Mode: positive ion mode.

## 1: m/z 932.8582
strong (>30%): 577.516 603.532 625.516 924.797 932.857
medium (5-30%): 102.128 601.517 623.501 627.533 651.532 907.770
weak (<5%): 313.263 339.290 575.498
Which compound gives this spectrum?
The ion is C59H114NO6+. Some main peaks are unassigned, so the spectrum may be mixed. Observed at 10.5 min.

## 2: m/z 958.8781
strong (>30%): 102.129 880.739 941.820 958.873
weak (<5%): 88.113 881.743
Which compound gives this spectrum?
Best ion formula, uncertain: C61H116NO6+. Observed at 10.5 min.

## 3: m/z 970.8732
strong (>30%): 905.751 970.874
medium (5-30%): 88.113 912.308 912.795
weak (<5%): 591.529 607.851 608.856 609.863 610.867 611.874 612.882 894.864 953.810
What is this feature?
Best ion formula, uncertain: C62H116NO6+. A better scan would help confirm this. Observed at 10.5 min.

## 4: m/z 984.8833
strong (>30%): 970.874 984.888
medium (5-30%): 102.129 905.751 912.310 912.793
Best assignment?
Best ion formula, uncertain: C63H116NO6+. The selected precursor is its M+2 isotope peak. Confidence 0.72. Observed at 10.5 min.

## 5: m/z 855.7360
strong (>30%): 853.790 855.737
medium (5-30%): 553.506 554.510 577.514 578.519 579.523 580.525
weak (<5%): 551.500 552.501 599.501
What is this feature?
Best ion formula, uncertain: C53H100NaO6+. A better scan would help confirm this. Observed at 10.6 min.

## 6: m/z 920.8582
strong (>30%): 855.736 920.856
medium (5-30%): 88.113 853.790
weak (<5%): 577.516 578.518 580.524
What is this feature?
Best ion formula, uncertain: C58H114NO6+. Observed at 10.6 min.

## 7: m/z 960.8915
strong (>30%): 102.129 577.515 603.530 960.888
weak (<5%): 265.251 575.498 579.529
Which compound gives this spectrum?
Ion C61H118NO6+, likely [M+NH4]+ of C61H114O6; structure open. Observed at 10.7 min.

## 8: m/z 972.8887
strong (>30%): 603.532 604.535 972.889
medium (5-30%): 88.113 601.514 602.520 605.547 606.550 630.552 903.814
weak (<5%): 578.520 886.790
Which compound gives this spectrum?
Best ion formula, uncertain: C62H118NO6+. Observed at 10.7 min.

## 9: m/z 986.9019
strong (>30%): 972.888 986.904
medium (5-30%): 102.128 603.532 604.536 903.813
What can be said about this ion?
Best ion formula, uncertain: C63H120NO6+. A better scan would help confirm this. Confidence 0.88. Observed at 10.7 min.
Fragment ions: 986.904 precursor; 972.888 C62H118NO6+ (CH2 lost); 603.532 C39H71O4+

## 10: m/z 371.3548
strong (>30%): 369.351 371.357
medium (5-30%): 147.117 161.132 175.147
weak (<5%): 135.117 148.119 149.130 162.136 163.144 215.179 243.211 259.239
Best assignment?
By mass alone: 161.132 C12H17+, 147.117 C11H15+. Observed at 10.8 min.

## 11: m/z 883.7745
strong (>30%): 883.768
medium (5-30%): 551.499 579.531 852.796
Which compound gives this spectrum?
Best ion formula, uncertain: C55H104NaO6+. Another ion of the same compound would help confirm this. Confidence 0.50. Observed at 10.9 min.

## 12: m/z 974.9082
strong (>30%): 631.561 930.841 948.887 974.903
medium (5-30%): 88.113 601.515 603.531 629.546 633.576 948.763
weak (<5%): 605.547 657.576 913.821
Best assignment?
Best ion formula, uncertain: C62H120NO6+. A better scan would help confirm this. Observed at 10.9 min.

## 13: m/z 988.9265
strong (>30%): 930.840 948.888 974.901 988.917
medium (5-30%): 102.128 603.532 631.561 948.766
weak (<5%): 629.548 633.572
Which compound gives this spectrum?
The ion is C63H122NO6+. A better scan would help confirm this. Observed at 10.9 min.

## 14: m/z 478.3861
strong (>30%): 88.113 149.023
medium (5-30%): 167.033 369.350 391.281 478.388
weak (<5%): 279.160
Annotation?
Best ion formula, uncertain: C29H52NO4+. Observed at 11.1 min.

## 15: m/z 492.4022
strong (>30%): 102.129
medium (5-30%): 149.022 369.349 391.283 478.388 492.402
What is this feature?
Best ion formula, uncertain: C30H54NO4+. Observed at 11.1 min.

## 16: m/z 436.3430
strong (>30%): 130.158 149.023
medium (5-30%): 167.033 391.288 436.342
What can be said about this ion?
Best ion formula, uncertain: C26H46NO4+. A better scan would help confirm this. Confidence 0.81. Observed at 11.3 min.
Fragment ions: 436.342 precursor; 167.033 C8H7O4+; 149.023 C8H5O3+

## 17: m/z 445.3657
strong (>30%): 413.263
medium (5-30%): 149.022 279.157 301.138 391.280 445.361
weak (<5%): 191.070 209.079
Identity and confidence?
Best ion formula, uncertain: C29H49O3+. Possibly formed in the source. Some main peaks are unassigned, so the spectrum may be mixed. Observed at 11.3 min.

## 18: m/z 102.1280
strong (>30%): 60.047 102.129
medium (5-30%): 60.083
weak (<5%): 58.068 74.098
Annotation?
Best ion formula, uncertain: C6H16N+. Observed at 11.4 min.

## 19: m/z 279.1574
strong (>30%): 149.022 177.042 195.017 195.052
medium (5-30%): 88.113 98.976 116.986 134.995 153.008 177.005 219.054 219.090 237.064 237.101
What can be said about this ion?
Ion C16H23O4+, likely [M+H]+ of C16H22O4; structure open. Some main peaks are unassigned, so the spectrum may be mixed. Observed at 11.4 min.

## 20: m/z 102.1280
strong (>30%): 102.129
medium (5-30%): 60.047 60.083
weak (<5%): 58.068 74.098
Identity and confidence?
Best ion formula, uncertain: C6H16N+. Observed at 11.9 min.

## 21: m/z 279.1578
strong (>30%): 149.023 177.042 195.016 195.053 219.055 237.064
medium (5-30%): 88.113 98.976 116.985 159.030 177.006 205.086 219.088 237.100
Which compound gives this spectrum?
Ion C16H23O4+, likely [M+H]+ of C16H22O4; structure open. Some main peaks are unassigned, so the spectrum may be mixed. Observed at 11.9 min.

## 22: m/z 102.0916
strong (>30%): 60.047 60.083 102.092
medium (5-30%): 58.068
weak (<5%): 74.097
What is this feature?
Best ion formula, uncertain: C5H12NO+. Observed at 14.8 min.

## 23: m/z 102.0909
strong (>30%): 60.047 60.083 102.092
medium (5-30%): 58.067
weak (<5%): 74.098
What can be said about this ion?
Best ion formula, uncertain: C5H12NO+. Observed at 16.7 min.

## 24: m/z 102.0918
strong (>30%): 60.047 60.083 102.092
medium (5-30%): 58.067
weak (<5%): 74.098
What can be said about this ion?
Best ion formula, uncertain: C5H12NO+. Observed at 17.1 min.

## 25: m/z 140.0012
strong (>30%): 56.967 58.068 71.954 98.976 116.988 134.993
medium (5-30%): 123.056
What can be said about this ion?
Reads as inorganic or metal-containing ion. Confidence 0.80. Observed at 18.0 min.

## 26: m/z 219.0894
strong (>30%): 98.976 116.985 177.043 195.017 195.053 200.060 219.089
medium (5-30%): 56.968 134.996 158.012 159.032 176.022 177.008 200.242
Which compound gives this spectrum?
Reads as metal adduct ion. Confidence 0.55. Observed at 18.0 min.

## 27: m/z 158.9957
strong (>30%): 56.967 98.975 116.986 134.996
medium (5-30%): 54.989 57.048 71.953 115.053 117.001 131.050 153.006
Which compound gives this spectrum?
Reads as inorganic or metal-containing ion. Confidence 0.80. Observed at 18.1 min.

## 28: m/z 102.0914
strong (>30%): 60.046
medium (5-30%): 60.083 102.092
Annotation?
Best ion formula, uncertain: C5H12NO+. Some main peaks are unassigned, so the spectrum may be mixed. Observed at 18.1 min.

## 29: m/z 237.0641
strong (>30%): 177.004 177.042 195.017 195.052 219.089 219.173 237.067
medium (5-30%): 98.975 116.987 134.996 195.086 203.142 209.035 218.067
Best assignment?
Reads as metal adduct ion. Confidence 0.67. Observed at 18.2 min.

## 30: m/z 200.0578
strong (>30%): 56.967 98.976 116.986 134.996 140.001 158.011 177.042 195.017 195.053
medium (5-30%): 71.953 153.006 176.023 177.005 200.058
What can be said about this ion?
Likely calcium adduct ion: CaC7H14NO3+. Confidence 0.80. Observed at 18.3 min.

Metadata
Organism or sample type: Homo sapiens
Study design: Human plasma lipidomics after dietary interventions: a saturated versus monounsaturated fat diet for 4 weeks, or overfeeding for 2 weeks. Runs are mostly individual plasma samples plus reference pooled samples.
Material: plasma
Data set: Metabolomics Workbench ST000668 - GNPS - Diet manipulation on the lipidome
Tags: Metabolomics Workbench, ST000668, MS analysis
